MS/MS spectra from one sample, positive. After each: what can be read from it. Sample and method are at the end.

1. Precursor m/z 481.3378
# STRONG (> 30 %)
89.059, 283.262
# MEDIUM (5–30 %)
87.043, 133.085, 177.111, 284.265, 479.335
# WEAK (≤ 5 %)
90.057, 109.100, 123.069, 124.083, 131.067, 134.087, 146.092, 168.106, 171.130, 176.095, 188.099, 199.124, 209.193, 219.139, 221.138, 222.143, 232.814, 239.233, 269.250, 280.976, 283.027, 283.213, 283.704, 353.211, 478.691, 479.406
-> Fragments with one fitting formula: 89.059 C4H9O2+, 87.043 C4H7O2+. No confident formula. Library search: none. Elutes at 443 s.

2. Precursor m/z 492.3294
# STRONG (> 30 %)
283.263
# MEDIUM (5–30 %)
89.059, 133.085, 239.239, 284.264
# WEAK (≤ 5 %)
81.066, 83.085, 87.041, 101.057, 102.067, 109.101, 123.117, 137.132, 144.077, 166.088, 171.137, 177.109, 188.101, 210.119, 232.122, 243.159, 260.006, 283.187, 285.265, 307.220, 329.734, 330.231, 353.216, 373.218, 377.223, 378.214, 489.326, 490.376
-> Tentative composition C28H46NO6+. A better scan would help confirm this. Confidence 0.84. Elutes at 444 s.
Peak formulas, by exact mass: 171.137 C10H19O2+ | 283.263 C18H35O2+

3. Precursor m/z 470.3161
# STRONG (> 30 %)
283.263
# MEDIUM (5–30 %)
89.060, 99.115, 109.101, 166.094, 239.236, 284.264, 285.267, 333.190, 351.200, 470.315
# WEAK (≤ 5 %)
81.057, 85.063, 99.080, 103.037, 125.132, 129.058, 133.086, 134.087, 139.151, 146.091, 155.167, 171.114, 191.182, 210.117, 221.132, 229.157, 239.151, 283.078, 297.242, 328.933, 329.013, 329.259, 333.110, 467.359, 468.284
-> Fragments with one fitting formula: 109.101 C8H13+, 89.060 C4H9O2+. No confident formula. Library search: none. Elutes at 444 s.

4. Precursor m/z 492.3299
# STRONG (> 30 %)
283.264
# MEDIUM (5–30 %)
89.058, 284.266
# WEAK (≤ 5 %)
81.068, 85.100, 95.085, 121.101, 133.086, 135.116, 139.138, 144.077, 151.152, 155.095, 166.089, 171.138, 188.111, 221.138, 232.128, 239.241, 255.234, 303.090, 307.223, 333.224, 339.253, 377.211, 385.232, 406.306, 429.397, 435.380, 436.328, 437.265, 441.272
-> Tentative composition C28H46NO6+. A better scan would help confirm this. Confidence 0.83. Elutes at 445 s.
Peak formulas, by exact mass: 283.264 C18H35O2+

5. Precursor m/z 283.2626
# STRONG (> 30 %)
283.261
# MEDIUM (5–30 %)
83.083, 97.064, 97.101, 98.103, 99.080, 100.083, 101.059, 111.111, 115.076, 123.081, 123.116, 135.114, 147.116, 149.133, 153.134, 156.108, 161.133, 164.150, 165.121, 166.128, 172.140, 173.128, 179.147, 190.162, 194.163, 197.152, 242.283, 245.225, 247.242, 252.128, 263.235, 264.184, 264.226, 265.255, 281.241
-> Tentative composition C18H35O2+. Elutes at 445 s.

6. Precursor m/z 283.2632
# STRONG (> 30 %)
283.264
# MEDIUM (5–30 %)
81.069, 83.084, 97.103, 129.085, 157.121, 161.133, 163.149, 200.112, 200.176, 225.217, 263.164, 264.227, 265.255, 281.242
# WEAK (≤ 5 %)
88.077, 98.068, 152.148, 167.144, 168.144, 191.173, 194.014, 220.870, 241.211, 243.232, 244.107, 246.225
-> Tentative composition C18H35O2+. Elutes at 446 s.

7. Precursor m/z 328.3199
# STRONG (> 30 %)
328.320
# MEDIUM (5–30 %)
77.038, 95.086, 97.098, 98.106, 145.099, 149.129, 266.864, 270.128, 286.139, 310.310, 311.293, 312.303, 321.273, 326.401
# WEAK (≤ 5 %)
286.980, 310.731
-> Ion formula C20H42NO2+; adduct and structure open. Elutes at 447 s.

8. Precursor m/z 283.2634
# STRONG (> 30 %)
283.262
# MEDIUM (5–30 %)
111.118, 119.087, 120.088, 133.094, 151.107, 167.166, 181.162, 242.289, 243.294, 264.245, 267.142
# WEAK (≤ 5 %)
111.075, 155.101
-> Ion formula C18H35O2+; adduct and structure open. A better scan would help confirm this. Elutes at 447 s.

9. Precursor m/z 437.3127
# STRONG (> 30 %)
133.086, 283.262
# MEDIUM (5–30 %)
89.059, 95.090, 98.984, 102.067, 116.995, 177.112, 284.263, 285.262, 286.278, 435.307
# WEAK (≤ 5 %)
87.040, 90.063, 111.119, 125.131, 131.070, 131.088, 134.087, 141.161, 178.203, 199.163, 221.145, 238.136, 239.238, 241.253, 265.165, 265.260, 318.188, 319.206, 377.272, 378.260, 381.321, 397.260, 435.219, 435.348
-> Tentative composition C22H45O8+. A better scan would help confirm this. Confidence 0.68. Elutes at 447 s.
Peak formulas, by exact mass: 89.059 C4H9O2+ | 133.086 C6H13O3+ | 177.112 C8H17O4+ | 241.253 C16H33O+ (C6H12O7 lost) | 283.262 C18H35O2+ (C4H10O6 lost)

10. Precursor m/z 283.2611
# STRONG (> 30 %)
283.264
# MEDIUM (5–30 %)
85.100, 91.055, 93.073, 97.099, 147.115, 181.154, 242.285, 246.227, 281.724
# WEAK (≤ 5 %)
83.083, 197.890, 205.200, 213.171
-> Ion formula C18H35O2+; adduct and structure open. A better scan would help confirm this. Elutes at 448 s.

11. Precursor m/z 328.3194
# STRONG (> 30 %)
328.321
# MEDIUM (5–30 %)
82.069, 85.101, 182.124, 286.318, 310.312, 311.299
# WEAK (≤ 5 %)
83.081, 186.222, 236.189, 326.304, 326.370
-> Ion formula C20H42NO2+; adduct and structure open. Elutes at 448 s.

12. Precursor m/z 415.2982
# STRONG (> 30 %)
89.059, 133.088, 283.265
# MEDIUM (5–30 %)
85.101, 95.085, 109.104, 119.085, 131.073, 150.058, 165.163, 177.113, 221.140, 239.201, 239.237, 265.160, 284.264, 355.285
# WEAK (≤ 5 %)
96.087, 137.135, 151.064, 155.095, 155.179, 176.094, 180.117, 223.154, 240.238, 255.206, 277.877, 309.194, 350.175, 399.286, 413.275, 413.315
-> Fragments with one fitting formula: 165.163 C12H21+, 119.085 C9H11+, 95.085 C7H11+, 89.059 C4H9O2+, 85.101 C6H13+. No confident formula. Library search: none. Elutes at 448 s.

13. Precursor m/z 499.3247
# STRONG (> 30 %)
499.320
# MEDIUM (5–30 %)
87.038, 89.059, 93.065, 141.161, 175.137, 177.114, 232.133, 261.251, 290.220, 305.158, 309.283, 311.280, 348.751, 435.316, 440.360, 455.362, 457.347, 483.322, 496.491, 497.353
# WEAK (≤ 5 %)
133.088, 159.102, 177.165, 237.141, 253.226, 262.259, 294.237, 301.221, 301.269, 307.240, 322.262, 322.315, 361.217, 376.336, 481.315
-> Neutral losses: H2O to 481.315. Fragments with one fitting formula: 89.059 C4H9O2+. No confident formula. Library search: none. Elutes at 450 s.

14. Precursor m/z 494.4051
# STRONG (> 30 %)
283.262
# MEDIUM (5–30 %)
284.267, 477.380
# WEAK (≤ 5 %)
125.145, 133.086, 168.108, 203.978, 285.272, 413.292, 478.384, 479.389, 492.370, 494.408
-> Ion formula C26H56NO7+; adduct and structure open. Some main peaks are unassigned, so the spectrum may be mixed. Elutes at 456 s.

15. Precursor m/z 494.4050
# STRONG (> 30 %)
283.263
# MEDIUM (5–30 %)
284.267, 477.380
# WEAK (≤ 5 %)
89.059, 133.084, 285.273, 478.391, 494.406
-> Ion formula C26H56NO7+; adduct and structure open. Some main peaks are unassigned, so the spectrum may be mixed. Elutes at 458 s.

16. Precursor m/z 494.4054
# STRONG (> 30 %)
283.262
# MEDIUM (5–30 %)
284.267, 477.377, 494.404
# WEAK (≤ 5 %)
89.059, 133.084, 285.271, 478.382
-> Ion formula C26H56NO7+; adduct and structure open. Some main peaks are unassigned, so the spectrum may be mixed. Elutes at 459 s.

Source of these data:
Source: Homo sapiens
Acquired on: maXis impact HD
Preparation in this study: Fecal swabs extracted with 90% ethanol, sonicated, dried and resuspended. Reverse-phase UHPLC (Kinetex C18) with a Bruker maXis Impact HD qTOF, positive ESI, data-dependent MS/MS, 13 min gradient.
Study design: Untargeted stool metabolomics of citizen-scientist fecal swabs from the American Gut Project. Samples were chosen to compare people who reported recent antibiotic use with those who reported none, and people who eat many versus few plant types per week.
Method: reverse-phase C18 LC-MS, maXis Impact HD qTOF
Extract: 90% ethanol-water
Material: stool (fecal swab)
Data set: American Gut Phase 1 - Metabolomics
Keywords: human, stool, fecal, metabolome
